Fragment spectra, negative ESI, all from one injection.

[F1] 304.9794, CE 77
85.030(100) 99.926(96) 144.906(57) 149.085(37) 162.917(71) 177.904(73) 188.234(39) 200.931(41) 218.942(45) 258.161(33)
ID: Reads as inorganic or metal-containing ion. RT = 18.9 min

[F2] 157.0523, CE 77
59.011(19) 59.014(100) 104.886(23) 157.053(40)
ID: Ion formula C8H5N4-; adduct and structure open. A better scan would help confirm this. The spectrum may be mixed. RT = 18.9 min

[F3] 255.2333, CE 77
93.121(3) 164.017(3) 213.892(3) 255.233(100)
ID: Ion formula C16H31O2-; adduct and structure open. RT = 18.9 min

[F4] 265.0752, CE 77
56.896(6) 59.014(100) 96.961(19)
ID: Ion formula probably C10H17O6S-. RT = 18.9 min.
Fragment ions: 96.961 HO4S-; 59.014 C2H3O2-

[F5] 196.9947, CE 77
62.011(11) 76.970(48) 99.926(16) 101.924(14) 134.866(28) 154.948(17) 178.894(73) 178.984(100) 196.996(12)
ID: Reads as inorganic or metal-containing ion. The spectrum may be mixed. RT = 18.9 min

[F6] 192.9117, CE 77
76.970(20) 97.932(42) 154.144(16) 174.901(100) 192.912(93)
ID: Reads as inorganic or metal-containing ion. A better scan would help confirm this. RT = 18.9 min

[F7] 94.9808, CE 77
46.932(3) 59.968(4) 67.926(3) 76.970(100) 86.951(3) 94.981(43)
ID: Likely formula CH4O3S ([M-H]-, ion CH3O3S-). A better scan would help confirm this. RT = 18.9 min.
Structure candidates for CH4O3S [M-H]-, most likely first: Methanesulfonic acid, CS(=O)(=O)O: 0.29; C=S(=O)(O)O: 0.05; hydroxymethanesulfinic acid, O=S(O)CO: 0.03; something else: 0.63
Fragment ions: 94.981 precursor; 76.970 CHO2S- loss of H2O

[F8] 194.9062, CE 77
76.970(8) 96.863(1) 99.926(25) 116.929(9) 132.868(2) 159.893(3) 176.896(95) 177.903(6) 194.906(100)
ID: Reads as inorganic or metal-containing ion. RT = 18.9 min

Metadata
Source: Escherichia coli
Instrument: Thermo Orbitrap Exploris 240
Sample metadata: strain: clinical isolate; time: 4 h; material: bacterial cell pellet; dose: 4x MIC
Dataset: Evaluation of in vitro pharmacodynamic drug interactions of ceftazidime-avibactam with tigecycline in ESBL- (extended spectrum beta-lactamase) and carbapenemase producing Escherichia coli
